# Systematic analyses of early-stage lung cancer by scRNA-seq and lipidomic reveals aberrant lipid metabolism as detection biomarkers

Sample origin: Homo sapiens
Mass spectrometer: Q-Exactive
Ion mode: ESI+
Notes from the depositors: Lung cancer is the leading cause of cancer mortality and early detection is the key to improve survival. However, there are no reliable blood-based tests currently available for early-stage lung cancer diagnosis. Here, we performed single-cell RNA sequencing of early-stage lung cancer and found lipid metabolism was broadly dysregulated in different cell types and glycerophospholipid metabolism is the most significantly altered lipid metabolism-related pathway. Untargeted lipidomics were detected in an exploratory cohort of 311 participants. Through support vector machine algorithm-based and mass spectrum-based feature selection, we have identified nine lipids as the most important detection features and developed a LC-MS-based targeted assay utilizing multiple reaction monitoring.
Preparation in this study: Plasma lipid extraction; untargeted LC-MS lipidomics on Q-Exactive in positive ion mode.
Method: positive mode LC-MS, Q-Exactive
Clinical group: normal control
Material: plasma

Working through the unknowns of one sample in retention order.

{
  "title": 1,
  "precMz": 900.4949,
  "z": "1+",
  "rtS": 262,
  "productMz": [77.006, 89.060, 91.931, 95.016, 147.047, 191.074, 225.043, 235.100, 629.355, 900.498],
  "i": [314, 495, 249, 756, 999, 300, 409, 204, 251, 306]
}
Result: Fragments with one fitting formula: 89.060 C4H9O2+. Possible markers: 89.060 (polyethylene glycol unit). Formula: undetermined. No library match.

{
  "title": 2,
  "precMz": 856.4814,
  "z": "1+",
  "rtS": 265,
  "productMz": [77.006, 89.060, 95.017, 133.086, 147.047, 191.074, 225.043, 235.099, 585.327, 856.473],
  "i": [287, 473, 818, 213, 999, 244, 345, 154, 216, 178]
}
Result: Fragments with one fitting formula: 89.060 C4H9O2+. Possible markers: 89.060 (polyethylene glycol unit). Formula: undetermined. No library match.

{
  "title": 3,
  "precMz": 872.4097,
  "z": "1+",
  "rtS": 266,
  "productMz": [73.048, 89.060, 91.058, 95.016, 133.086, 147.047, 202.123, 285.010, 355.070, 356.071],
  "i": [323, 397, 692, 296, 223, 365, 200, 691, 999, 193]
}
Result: Fragments with one fitting formula: 89.060 C4H9O2+. Possible markers: 89.060 (polyethylene glycol unit). Formula: undetermined. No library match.

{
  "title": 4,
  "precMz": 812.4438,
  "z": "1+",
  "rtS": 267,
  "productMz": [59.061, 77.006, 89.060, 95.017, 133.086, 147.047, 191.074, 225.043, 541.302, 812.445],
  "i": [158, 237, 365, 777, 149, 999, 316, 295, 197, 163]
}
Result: Fragments with one fitting formula: 89.060 C4H9O2+, 59.061 C2H7N2+. Possible markers: 89.060 (polyethylene glycol unit). Formula: undetermined. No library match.

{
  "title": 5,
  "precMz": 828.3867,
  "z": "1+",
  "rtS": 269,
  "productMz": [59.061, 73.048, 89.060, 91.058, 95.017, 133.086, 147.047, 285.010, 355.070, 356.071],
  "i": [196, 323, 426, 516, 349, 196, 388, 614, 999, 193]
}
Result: Fragments with one fitting formula: 89.060 C4H9O2+, 59.061 C2H7N2+. Possible markers: 89.060 (polyethylene glycol unit). Formula: undetermined. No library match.

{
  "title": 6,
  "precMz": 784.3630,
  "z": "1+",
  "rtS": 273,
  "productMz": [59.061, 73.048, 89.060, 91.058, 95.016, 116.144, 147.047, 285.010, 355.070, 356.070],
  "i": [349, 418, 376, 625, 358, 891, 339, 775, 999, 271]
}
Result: Fragments with one fitting formula: 116.144 C7H18N+, 89.060 C4H9O2+, 59.061 C2H7N2+. Possible markers: 89.060 (polyethylene glycol unit). Formula: undetermined. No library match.

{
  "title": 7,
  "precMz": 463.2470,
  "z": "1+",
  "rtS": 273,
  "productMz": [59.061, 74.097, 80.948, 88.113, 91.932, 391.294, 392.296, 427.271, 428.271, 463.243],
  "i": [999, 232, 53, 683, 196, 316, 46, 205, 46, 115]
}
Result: Losses from the precursor: HCl to 427.271. Fragments with one fitting formula: 88.113 C5H14N+, 74.097 C4H12N+, 59.061 C2H7N2+. Formula: undetermined. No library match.

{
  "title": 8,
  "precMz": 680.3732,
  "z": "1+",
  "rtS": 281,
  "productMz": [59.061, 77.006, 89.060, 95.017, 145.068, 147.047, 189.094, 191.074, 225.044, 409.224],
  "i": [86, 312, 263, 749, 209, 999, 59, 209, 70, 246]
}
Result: Fragments with one fitting formula: 89.060 C4H9O2+, 59.061 C2H7N2+. Possible markers: 89.060 (polyethylene glycol unit). Formula: undetermined. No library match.
